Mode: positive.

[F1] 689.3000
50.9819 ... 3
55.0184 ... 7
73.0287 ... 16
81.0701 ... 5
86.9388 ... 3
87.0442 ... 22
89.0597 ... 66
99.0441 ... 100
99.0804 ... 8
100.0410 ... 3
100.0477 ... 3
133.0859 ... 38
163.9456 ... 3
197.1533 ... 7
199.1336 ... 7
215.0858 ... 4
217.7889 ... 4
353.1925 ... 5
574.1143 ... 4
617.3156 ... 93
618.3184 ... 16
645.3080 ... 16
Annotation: By mass alone: 99.0804 C6H11O+, 99.0441 C5H7O2+, 89.0597 C4H9O2+, 87.0442 C4H7O2+, 73.0287 C3H5O2+, 55.0184 C3H3O+. Possible markers: 89.0597 (polyethylene glycol unit). Ranked ion formulas (unconfirmed): C30H50NaO16+, score 0.20. tR 185 s.

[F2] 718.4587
67.0546 ... 4 "C5H7+"
73.0287 ... 5 "C3H5O2+"
87.0442 ... 3
89.0598 ... 21 "C4H9O2+"
99.0439 ... 2
109.1012 ... 7 "C8H13+"
117.0912 ... 1
133.0859 ... 11
177.1121 ... 2
199.1329 ... 100 "C11H19O3+"
200.1364 ... 5
225.1490 ... 1
243.1591 ... 2
Annotation: Ion C33H68NO15+, likely [M+NH4]+ of C33H64O15; structure open. tR 187 s.

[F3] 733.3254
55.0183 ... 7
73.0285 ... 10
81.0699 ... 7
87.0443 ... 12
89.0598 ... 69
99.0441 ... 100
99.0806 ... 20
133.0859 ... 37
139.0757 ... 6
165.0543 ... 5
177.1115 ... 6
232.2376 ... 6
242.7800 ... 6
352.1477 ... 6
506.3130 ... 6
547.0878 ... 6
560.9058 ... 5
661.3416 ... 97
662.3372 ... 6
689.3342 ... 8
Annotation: By mass alone: 139.0757 C8H11O2+, 99.0806 C6H11O+, 99.0441 C5H7O2+, 89.0598 C4H9O2+, 87.0443 C4H7O2+, 81.0699 C6H9+, 73.0285 C3H5O2+, 55.0183 C3H3O+. Possible markers: 89.0598 (polyethylene glycol unit). Ranked ion formulas (unconfirmed): C32H54NaO17+, score 0.24. tR 187 s.

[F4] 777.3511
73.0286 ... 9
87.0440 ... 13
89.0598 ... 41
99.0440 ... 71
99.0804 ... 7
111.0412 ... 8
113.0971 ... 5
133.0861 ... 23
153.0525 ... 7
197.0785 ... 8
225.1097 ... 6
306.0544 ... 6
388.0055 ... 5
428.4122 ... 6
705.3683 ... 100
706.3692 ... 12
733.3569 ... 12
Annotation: By mass alone: 99.0804 C6H11O+, 99.0440 C5H7O2+, 89.0598 C4H9O2+, 87.0440 C4H7O2+, 73.0286 C3H5O2+. Possible markers: 89.0598 (polyethylene glycol unit). tR 187 s.

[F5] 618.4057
55.0184 ... 1
59.0496 ... 1
71.0858 ... 1
73.0286 ... 2
81.0699 ... 2
87.0441 ... 4 "C4H7O2+"
89.0597 ... 28 "C4H9O2+"
99.0440 ... 30 "C5H7O2+"
99.0806 ... 1
131.0711 ... 1
133.0858 ... 19
134.0896 ... 1
143.1066 ... 100 "C8H15O2+"
144.1102 ... 3
177.1116 ... 2
187.1330 ... 2
213.1483 ... 6 "C12H21O3+"
Annotation: [M+NH4]+ of C28H56O13, probably CCCCCC(=O)OCCOCCOCCOCCOCCOCCOCCOCCOCCOCCOCCO. tR 193 s.
Chance of each structure for C28H56O13 [M+NH4]+: CCCCCC(=O)OCCOCCOCCOCCOCCOCCOCCOCCOCCOCCOCCO: 71%; CCC(C)(C)C(=O)OCCOCCOCCOCCOCCOCCOCCOCCOCCOCCOCCO: 3%; not listed: 26%

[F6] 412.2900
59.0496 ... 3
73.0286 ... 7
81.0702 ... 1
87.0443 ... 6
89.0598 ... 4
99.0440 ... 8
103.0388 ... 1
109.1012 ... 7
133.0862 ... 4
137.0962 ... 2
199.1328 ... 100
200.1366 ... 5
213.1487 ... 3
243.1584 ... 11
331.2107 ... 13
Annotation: Ranked ion formulas (unconfirmed): C19H42NO8+, score 0.73. If right, neutral C19H38O8, [M+NH4]+. If C19H42NO8+: assigned ions: 331.2107 C17H31O6+, 199.1328 C11H19O3+, 109.1012 C8H13+, 99.0440 C5H7O2+, 89.0598 C4H9O2+, 87.0443 C4H7O2+, 73.0286 C3H5O2+. tR 194 s.

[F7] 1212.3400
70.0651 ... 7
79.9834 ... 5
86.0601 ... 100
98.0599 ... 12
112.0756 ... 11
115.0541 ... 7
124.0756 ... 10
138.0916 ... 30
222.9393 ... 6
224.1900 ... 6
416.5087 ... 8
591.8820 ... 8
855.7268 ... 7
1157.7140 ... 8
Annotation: By mass alone: 138.0916 C8H12NO+, 124.0756 C7H10NO+, 115.0541 C9H7+, 112.0756 C6H10NO+, 98.0599 C5H8NO+, 86.0601 C4H8NO+, 70.0651 C4H8N+. tR 217 s.

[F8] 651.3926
80.9480 ... 2
89.0597 ... 11 "C4H9O2+"
99.0440 ... 2 "C5H7O2+"
133.0856 ... 3
151.0203 ... 1
241.0628 ... 1
402.0609 ... 1
651.3923 ... 100 "precursor"
Annotation: [M+Na]+ of C30H60O13; best candidate, uncertain: CCCCCCCC(=O)OCCOCCOCCOCCOCCOCCOCCOCCOCCOCCOCCO. Likely class: Fatty Acyls. This ion alone may not settle the call. tR 222 s.

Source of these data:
Source given for the study: environmental samples
MS platform: Q Exactive
Preparation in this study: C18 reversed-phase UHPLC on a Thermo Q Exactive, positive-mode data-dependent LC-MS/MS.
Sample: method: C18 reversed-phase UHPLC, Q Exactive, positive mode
Project: EMP 500 Metabolomics
